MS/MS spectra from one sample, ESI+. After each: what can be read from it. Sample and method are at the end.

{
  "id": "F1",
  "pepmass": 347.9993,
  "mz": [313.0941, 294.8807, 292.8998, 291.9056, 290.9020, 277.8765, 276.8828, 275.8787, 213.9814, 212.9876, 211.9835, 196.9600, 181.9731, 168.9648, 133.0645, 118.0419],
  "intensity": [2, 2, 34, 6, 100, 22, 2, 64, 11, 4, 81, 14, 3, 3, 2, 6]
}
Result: Reads as inorganic or metal-containing ion. (p = 0.65). tR 343 s.

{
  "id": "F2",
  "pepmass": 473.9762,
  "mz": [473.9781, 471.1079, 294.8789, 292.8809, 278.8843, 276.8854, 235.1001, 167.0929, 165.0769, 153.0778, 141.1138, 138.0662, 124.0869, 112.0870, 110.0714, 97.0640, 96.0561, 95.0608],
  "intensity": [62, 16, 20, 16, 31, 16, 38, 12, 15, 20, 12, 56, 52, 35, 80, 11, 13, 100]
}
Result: Small ions: 141.1138 C6H13N4+, 138.0662 C6H8N3O+, 124.0869 C6H10N3+, 112.0870 C5H10N3+, 110.0714 C5H8N3+, 95.0608 C5H7N2+. Possible markers: 110.0714 (histidine immonium). tR 345 s.

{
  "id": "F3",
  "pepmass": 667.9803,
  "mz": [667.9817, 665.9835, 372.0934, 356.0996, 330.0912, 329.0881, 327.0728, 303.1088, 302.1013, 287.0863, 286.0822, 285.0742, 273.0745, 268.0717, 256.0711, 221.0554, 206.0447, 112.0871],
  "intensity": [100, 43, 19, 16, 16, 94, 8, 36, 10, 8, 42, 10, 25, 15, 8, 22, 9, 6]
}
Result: Small ions: 112.0871 C5H10N3+. tR 346 s.

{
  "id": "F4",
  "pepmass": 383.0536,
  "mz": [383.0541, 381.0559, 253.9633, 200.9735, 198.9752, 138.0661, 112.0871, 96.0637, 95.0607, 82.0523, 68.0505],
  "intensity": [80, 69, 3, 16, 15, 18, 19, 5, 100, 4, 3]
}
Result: Small ions: 138.0661 C6H8N3O+, 112.0871 C5H10N3+, 95.0607 C5H7N2+. tR 348 s.

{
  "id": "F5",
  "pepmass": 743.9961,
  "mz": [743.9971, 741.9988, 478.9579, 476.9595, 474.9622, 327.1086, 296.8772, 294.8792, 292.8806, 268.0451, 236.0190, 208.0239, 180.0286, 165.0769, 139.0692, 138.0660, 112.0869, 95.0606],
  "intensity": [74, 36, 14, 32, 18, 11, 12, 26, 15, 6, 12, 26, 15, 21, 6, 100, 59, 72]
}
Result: Small ions: 138.0660 C6H8N3O+, 112.0869 C5H10N3+, 95.0606 C5H7N2+. tR 351 s.

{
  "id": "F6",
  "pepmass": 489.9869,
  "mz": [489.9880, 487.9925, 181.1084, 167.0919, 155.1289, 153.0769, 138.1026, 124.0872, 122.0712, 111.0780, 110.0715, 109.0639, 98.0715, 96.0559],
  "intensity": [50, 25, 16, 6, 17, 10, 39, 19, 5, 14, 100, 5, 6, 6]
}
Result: Small ions: 155.1289 C7H15N4+, 138.1026 C7H12N3+, 124.0872 C6H10N3+, 122.0712 C6H8N3+, 110.0715 C5H8N3+, 98.0715 C4H8N3+, 96.0559 C4H6N3+. Possible markers: 110.0715 (histidine immonium). tR 352 s.

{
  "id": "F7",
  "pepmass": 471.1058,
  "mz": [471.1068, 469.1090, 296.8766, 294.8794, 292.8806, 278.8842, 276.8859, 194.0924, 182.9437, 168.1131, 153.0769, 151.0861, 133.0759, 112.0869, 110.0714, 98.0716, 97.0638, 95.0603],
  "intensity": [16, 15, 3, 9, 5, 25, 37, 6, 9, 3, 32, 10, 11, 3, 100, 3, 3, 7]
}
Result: Small ions: 133.0759 C8H9N2+, 110.0714 C5H8N3+, 95.0603 C5H7N2+. Possible markers: 110.0714 (histidine immonium). tR 352 s.

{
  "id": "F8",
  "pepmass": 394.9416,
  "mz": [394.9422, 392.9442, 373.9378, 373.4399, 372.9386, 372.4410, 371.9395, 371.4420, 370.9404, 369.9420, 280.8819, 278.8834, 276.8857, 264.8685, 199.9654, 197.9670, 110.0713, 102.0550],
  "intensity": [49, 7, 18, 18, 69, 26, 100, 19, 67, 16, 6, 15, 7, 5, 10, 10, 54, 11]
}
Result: Reads as inorganic or metal-containing ion. (p = 0.80). tR 353 s.

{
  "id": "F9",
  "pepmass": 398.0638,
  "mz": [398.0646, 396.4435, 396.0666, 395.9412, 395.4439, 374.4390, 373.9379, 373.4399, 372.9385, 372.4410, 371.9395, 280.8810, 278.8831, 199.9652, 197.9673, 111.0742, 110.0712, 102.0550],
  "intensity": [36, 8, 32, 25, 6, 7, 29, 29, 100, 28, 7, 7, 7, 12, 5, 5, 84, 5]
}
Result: Small ions: 110.0712 C5H8N3+, 102.0550 C4H8NO2+. Possible markers: 110.0712 (histidine immonium). tR 353 s.

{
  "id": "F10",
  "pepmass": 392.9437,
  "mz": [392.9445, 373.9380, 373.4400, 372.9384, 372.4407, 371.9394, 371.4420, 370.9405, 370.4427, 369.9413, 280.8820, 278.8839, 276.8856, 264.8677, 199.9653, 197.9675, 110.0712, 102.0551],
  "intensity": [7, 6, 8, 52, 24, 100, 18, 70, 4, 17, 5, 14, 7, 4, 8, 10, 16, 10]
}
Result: Reads as inorganic or metal-containing ion. (p = 0.80). tR 353 s.

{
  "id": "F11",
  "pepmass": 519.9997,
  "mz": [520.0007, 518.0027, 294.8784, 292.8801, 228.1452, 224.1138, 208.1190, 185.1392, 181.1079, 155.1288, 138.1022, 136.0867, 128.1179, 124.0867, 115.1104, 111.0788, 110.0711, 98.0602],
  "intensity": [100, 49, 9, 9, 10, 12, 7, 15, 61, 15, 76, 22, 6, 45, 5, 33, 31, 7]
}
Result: Small ions: 155.1288 C7H15N4+, 138.1022 C7H12N3+, 136.0867 C7H10N3+, 128.1179 C6H14N3+, 124.0867 C6H10N3+, 110.0711 C5H8N3+. Possible markers: 110.0711 (histidine immonium). tR 354 s.

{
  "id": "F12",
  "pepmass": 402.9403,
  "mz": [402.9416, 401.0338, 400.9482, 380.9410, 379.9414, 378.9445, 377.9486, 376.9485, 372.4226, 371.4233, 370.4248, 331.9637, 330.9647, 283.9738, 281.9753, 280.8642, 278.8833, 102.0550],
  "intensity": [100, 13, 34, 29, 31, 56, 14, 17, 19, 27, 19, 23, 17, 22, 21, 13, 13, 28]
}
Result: Reads as inorganic or metal-containing ion. (p = 0.80). tR 357 s.

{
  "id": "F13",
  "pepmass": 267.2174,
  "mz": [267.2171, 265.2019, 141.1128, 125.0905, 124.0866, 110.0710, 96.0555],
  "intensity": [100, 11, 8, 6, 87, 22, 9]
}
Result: Formula candidates: C14H27N4O+ 0.32. Small ions: 124.0866 C6H10N3+, 110.0710 C5H8N3+, 96.0555 C4H6N3+. Possible markers: 110.0710 (histidine immonium). tR 359 s.

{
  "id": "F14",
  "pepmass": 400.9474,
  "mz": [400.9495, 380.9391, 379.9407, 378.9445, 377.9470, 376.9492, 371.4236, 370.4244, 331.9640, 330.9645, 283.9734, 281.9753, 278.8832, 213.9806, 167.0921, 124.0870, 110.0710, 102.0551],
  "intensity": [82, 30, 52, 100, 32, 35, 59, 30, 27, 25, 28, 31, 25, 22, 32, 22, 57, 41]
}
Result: Small ions: 124.0870 C6H10N3+, 110.0710 C5H8N3+, 102.0551 C4H8NO2+. Possible markers: 110.0710 (histidine immonium). tR 359 s.

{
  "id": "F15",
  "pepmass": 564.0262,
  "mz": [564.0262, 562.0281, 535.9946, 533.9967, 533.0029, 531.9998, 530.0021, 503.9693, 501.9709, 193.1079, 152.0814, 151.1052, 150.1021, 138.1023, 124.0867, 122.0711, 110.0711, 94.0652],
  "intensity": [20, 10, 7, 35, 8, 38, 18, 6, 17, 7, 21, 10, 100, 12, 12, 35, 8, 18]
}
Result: Mass differences fit CH4O to 531.9998. Small ions: 138.1023 C7H12N3+, 124.0867 C6H10N3+, 122.0711 C6H8N3+, 110.0711 C5H8N3+, 94.0652 C6H8N+. tR 359 s.

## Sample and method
Organism or sample type: Verongula (sponge)
Preparation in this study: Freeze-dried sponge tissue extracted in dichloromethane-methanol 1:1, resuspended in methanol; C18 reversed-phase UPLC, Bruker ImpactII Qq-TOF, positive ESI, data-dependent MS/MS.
This injection: setting: Florida Keys; material: frozen sponge tissue; extract: dichloromethane-methanol (1:1); method: C18 reversed phase, positive ESI, Bruker ImpactII Qq-TOF
Project: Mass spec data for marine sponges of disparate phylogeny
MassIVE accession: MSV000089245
